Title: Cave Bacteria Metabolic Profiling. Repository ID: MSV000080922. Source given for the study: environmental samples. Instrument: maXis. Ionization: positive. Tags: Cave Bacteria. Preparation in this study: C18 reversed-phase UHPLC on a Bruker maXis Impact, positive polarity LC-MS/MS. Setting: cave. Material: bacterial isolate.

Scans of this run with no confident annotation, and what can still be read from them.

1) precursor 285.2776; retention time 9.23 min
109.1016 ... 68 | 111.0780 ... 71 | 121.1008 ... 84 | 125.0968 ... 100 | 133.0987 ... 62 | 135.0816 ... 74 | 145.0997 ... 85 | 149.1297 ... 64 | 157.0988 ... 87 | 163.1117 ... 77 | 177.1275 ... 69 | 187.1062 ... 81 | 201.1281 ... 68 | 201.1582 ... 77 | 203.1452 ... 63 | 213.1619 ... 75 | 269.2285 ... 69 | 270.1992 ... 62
Tentative composition C18H37O2+. This scan alone may not settle the call. Much of the strong signal is not assigned to this ion.

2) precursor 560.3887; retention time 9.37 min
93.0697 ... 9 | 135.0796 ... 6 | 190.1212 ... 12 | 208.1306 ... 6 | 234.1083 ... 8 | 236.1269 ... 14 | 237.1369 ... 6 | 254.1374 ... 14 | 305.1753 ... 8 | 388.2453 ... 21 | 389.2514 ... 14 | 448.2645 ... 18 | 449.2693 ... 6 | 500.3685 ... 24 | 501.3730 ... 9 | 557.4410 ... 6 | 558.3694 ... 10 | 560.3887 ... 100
Ion C31H55NNaO6+, likely [M+Na]+ of C31H55NO6; structure open. (p = 0.79)

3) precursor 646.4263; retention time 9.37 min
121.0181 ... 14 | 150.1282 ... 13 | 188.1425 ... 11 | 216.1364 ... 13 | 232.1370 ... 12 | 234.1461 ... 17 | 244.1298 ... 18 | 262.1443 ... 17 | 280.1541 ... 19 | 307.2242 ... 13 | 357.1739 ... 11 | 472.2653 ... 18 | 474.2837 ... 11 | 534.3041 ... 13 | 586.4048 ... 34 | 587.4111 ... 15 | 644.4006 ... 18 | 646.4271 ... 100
Tentative composition C35H61NNaO8+. This scan alone may not settle the call. (p = 0.74)

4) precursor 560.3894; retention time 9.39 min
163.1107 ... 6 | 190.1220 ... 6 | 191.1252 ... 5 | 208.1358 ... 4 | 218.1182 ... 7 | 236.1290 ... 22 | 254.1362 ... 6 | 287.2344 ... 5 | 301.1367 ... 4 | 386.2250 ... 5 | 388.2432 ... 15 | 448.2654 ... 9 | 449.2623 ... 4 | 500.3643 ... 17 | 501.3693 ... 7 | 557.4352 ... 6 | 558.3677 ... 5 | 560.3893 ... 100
Ion C31H55NNaO6+, likely [M+Na]+ of C31H55NO6; structure open. This scan alone may not settle the call. (p = 0.78)

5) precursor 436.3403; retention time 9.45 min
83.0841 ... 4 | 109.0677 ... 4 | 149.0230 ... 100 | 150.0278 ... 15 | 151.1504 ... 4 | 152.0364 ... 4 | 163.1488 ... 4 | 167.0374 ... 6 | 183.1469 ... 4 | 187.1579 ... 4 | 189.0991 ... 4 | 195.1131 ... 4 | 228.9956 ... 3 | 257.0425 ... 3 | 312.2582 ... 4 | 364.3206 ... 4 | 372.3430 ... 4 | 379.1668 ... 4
Tentative composition C26H46NO4+. (p = 0.58).
Ranked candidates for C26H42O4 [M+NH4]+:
Dinonyl phthalate, CCCCCCCCCOC(=O)c1ccccc1C(=O)OCCCCCCCCC, p=0.08
Octyl decyl phthalate, CCCCCCCCCCOC(=O)c1ccccc1C(=O)OCCCCCCCC, p=0.03
other, p=0.89

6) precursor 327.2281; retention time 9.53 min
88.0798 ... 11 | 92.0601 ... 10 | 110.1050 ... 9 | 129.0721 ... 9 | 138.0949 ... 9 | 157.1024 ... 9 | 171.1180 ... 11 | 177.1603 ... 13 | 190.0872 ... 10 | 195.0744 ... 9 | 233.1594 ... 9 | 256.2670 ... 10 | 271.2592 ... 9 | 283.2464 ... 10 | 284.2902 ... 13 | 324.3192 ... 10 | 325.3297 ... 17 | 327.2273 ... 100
Ion formula C20H32NaO2+; adduct and structure open. This ion alone may not settle the call.

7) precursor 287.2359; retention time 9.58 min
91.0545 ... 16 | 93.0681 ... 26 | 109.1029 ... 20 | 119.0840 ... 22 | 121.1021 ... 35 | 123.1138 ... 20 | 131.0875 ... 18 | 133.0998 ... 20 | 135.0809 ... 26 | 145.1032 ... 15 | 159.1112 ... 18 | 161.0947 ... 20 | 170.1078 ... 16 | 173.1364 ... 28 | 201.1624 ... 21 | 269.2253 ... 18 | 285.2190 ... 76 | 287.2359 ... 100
Ion formula C20H31O+; adduct and structure open. (p = 0.96)

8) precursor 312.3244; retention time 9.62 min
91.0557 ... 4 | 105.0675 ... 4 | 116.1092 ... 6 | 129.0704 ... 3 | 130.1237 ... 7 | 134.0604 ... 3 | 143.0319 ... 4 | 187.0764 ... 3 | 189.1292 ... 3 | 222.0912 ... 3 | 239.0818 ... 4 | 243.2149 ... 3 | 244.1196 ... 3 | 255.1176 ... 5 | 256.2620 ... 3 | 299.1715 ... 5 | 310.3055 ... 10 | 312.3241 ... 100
Tentative composition C20H42NO+. This scan alone may not settle the call.

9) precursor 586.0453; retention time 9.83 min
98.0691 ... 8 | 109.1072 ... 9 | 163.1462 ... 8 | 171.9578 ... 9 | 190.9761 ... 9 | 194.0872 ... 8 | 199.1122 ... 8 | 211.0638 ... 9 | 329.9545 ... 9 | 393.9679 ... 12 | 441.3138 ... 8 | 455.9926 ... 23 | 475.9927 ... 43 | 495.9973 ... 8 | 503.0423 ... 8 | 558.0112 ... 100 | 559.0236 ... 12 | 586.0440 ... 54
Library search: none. Candidate ion formulas, none certain: C15H23N3NaO16P2+ 0.22. Mass differences fit C2H4 to 558.0112.

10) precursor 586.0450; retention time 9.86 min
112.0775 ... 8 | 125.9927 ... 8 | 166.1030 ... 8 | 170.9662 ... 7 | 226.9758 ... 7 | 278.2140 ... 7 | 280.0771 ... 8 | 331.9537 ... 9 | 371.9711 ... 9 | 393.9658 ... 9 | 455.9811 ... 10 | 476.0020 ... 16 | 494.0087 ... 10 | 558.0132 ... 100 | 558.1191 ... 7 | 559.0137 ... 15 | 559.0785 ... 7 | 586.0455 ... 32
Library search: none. No formula scored well. Mass differences fit C2H4 to 558.0132. Small ions: 112.0775 C6H10NO+.

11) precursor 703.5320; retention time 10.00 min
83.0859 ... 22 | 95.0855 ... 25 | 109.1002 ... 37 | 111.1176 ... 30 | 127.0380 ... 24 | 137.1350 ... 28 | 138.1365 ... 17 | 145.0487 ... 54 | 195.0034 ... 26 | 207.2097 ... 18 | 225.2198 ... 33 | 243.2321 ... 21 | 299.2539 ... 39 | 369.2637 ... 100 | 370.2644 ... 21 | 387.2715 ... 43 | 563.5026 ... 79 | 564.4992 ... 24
Ion C39H75O10+, likely [M+H]+ of C39H74O10; structure open. (p = 0.78)

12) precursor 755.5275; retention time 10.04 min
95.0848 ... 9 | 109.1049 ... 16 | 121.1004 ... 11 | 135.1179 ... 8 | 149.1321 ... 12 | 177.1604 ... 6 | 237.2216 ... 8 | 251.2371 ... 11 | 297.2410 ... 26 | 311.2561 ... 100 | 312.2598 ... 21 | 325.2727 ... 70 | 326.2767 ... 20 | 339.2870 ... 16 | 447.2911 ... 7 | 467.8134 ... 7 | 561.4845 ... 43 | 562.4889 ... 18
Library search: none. No formula scored well. Small ions: 135.1179 C10H15+.

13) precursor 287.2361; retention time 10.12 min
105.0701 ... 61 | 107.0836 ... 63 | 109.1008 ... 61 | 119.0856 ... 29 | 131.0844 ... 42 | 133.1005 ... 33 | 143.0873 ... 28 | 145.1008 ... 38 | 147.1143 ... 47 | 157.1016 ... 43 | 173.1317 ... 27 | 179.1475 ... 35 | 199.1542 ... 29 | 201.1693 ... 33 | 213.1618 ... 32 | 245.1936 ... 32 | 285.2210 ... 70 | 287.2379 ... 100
Ion C20H31O+, likely [M+H]+ of C20H30O; structure open. (p = 0.74)

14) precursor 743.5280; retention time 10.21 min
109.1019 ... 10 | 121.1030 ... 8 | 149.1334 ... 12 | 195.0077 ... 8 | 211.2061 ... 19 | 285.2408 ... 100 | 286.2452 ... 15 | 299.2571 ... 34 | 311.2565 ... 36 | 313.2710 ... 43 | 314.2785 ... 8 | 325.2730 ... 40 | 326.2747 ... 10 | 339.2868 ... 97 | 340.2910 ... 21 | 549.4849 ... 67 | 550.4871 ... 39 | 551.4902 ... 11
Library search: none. No formula scored well. Small ions: 149.1334 C11H17+, 121.1030 C9H13+, 109.1019 C8H13+.

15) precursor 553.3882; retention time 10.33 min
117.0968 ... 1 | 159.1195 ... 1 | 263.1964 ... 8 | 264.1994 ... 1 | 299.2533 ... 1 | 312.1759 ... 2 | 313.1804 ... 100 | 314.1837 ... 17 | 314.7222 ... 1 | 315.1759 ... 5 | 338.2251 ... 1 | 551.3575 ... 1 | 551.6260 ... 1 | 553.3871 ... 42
Ion C30H58NaO5S+, likely [M+Na]+ of C30H58O5S; structure open. (p = 0.71).
Ranked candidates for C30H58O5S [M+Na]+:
Didodecyl 3,3'-sulphinylbispropionate, CCCCCCCCCCCCOC(=O)CC[S+]([O-])CCC(=O)OCCCCCCCCCCCC, p=0.37
other, p=0.63

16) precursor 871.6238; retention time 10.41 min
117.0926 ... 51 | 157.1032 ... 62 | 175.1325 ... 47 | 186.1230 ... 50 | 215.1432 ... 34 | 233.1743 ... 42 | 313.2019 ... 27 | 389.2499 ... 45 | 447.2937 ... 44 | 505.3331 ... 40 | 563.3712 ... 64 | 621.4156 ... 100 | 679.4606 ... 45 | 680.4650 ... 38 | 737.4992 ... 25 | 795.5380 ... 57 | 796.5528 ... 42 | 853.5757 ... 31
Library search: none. No formula scored well. Small ions: 117.0926 C6H13O2+.

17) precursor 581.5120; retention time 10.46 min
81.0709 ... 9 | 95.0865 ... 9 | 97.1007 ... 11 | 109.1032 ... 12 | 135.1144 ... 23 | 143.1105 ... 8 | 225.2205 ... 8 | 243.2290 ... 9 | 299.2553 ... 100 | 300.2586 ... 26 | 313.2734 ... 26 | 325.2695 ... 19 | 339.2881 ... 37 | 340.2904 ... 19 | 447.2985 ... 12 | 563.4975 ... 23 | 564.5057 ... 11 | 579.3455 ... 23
Ion C36H69O5+, likely [M+H]+ of C36H68O5; structure open. (p = 0.85)

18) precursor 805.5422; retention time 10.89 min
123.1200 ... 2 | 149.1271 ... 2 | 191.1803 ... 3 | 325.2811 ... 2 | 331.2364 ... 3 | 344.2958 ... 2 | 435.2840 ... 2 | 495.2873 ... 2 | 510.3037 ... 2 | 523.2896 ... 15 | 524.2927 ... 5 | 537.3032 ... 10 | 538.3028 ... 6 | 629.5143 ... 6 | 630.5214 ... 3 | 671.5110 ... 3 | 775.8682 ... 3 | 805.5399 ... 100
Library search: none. No formula scored well. Mass differences fit C6H8O6 to 629.5143. Small ions: 149.1271 C6H17N2O2+.

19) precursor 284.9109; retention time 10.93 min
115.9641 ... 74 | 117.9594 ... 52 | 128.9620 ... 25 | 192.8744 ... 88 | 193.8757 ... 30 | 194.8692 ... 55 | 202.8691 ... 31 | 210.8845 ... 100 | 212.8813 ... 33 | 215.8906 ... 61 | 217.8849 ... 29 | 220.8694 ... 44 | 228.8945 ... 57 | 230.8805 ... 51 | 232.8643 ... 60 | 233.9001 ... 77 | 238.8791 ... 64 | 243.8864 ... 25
Likely inorganic or metal-containing ion. (p = 0.80)

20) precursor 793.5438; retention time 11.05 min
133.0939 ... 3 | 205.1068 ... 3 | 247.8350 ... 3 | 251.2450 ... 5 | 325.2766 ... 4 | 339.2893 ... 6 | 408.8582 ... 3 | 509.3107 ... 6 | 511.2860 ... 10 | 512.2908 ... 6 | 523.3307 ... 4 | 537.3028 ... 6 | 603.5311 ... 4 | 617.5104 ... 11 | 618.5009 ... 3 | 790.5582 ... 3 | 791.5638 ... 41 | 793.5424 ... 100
Tentative composition C43H78NaO11+. This scan alone may not settle the call.

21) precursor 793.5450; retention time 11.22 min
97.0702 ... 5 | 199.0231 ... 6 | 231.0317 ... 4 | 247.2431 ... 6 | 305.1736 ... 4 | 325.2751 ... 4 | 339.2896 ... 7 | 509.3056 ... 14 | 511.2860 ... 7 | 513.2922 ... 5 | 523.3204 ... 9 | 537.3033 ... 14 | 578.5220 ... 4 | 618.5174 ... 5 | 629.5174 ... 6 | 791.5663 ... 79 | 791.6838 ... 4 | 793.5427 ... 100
Tentative composition C43H78NaO11+. This scan alone may not settle the call.

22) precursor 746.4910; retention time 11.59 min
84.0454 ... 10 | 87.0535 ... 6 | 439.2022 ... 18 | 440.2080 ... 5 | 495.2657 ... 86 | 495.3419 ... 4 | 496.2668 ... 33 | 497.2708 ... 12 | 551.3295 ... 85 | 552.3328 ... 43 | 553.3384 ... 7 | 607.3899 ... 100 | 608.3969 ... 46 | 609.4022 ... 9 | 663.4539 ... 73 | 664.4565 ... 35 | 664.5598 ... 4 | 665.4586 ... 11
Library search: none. No formula scored well. Small ions: 87.0535 C3H7N2O+, 84.0454 C4H6NO+.

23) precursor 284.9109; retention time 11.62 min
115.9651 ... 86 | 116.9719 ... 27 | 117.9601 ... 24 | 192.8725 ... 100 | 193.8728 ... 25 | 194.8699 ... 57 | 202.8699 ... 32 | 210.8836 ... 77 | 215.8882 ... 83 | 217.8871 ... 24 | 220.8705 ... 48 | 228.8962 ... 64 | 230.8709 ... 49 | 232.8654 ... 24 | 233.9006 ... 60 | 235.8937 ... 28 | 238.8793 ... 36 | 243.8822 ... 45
Likely inorganic or metal-containing ion. (p = 0.80)

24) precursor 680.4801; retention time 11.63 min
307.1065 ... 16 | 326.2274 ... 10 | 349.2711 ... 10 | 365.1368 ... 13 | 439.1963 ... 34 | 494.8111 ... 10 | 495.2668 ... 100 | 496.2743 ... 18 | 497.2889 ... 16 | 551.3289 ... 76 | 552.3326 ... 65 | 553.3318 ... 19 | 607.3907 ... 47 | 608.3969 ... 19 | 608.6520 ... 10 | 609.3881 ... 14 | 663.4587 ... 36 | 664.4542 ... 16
Likely Tris(2,4-di-tert-butylphenyl)phosphate, CC(C)(C)c1ccc(OP(=O)(Oc2ccc(C(C)(C)C)cc2C(C)(C)C)Oc2ccc(C(C)(C)C)cc2C(C)(C)C)c(C(C)(C)C)c1 (C42H63O4P, [M+NH4]+). (p = 0.74).
Ranked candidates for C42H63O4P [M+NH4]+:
Tris(2,4-di-tert-butylphenyl)phosphate, CC(C)(C)c1ccc(OP(=O)(Oc2ccc(C(C)(C)C)cc2C(C)(C)C)Oc2ccc(C(C)(C)C)cc2C(C)(C)C)c(C(C)(C)C)c1, p=0.74
other, p=0.26

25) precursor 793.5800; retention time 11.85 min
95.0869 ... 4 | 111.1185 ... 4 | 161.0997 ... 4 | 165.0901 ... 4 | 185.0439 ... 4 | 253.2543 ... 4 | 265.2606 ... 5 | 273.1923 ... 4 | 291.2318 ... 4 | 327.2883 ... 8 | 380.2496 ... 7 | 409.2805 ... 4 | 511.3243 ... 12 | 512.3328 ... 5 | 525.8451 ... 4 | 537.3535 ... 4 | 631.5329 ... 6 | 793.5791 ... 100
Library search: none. No formula scored well. Mass differences fit C6H10O5 to 631.5329. Small ions: 111.1185 C8H15+, 95.0869 C7H11+.
